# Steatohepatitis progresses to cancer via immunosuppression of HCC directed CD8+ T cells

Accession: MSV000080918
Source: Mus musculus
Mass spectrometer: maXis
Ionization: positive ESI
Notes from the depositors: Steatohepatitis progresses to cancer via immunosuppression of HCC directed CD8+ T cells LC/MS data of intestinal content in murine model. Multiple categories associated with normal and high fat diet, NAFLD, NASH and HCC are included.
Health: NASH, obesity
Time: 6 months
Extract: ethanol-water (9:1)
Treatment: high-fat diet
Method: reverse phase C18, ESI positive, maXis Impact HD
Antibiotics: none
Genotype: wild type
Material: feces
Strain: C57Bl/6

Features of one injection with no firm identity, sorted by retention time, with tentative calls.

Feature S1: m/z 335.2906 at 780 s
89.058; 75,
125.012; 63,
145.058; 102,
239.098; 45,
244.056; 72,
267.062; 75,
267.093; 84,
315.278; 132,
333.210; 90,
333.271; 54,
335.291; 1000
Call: The ion is C20H40NaO2+. This ion alone may not settle the call.

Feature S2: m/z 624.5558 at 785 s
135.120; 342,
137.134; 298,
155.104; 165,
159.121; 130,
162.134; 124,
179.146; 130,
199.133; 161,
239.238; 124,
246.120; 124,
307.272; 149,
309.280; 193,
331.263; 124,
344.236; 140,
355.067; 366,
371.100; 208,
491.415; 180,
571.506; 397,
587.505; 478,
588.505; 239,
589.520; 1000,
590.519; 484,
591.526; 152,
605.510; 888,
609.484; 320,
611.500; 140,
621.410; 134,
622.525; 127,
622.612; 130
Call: Tentative composition C38H74NO5+.

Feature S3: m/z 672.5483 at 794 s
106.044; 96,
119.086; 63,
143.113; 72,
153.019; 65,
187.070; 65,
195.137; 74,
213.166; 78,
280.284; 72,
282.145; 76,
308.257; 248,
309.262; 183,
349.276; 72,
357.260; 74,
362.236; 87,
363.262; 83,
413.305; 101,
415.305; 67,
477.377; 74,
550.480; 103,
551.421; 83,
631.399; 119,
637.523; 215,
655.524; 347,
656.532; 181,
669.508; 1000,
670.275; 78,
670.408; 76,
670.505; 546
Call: Tentative composition C37H74N3O7+. A better scan would help confirm this.

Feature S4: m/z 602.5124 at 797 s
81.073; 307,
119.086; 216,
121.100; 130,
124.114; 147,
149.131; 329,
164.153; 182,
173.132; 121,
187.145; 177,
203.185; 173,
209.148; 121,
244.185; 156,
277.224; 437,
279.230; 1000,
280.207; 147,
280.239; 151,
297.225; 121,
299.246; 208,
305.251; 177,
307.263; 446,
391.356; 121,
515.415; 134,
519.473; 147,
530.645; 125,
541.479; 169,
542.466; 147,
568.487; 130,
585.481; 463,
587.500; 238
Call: Tentative composition C38H68NO4+. (p = 0.61)

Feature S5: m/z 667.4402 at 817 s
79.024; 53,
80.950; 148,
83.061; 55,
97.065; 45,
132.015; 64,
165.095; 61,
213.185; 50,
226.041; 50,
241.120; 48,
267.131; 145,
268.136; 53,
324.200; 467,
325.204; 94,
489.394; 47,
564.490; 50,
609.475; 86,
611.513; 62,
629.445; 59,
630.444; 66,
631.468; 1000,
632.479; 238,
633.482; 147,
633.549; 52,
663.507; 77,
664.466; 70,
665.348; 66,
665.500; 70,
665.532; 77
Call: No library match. No formula scored well. Precursor loses HCl to 631.468. Low-mass fragments fit 83.061 C4H7N2+.

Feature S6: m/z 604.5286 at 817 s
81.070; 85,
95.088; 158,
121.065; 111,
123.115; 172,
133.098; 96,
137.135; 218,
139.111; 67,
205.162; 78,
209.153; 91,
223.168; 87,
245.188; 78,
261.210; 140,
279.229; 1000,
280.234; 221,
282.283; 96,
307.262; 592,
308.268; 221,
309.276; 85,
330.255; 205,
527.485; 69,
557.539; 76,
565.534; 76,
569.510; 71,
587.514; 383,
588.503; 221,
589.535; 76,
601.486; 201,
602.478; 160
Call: Tentative composition C38H70NO4+. A better scan would help confirm this. (p = 0.79).
Candidates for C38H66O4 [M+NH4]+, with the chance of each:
  CCCCCC=CCC=CCCCCCCCC(=O)OCCOC(=O)CCCCCCCC=CCC=CCCCCC, p=0.05
  CCC=CCC=CCC=CCC=CCCCCCCCCC(=O)OC(CCCCCCCC)CCCCCCC(=O)O, p=0.05
  CCC=CCC=CCC=CCC=CCCCCCCCCCCCCC(=O)OC(CCCCC)CCCCCC(=O)O, p=0.04
  not listed, p=0.86

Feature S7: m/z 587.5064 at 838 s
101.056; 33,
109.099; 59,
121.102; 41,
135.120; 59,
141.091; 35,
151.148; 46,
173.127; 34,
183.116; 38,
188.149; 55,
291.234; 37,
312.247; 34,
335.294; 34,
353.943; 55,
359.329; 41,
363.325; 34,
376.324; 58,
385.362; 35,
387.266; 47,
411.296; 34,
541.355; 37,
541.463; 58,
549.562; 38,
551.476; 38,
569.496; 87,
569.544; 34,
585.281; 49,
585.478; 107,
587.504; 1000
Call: Tentative composition C38H67O4+. A better scan would help confirm this.

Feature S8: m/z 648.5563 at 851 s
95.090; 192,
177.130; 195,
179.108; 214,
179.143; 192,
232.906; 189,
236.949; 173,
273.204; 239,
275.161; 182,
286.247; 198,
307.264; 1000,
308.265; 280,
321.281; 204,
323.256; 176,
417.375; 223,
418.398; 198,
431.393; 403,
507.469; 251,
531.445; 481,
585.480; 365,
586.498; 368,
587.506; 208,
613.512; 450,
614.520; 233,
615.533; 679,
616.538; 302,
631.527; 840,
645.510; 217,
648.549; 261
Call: Tentative composition C40H74NO5+. This ion alone may not settle the call.

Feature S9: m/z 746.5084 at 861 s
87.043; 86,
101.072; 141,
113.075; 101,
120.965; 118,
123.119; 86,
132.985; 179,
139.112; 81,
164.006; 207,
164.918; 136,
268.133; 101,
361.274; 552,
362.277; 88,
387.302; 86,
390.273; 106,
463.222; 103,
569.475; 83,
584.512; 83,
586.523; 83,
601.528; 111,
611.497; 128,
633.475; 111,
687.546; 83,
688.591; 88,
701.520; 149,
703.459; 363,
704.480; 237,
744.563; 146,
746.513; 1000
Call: Tentative composition C43H73NO7P+. A better scan would help confirm this. (p = 0.81)

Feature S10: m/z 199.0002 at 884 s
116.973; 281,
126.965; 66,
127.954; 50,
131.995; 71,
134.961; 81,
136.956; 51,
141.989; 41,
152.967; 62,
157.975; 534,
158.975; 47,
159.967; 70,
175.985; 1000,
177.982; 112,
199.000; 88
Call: Likely inorganic or metal-containing ion. (p = 0.80)

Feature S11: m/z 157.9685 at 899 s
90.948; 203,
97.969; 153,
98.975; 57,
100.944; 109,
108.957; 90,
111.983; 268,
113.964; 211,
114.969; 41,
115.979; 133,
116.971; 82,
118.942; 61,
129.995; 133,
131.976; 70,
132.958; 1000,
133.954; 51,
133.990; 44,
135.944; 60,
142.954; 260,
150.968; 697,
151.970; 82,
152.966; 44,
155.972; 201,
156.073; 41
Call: Likely inorganic or metal-containing ion. (p = 0.80)

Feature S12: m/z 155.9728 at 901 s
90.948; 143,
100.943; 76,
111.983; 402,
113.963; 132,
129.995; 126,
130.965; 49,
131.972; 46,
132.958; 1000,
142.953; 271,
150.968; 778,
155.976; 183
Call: Likely inorganic or metal-containing ion. (p = 0.80)
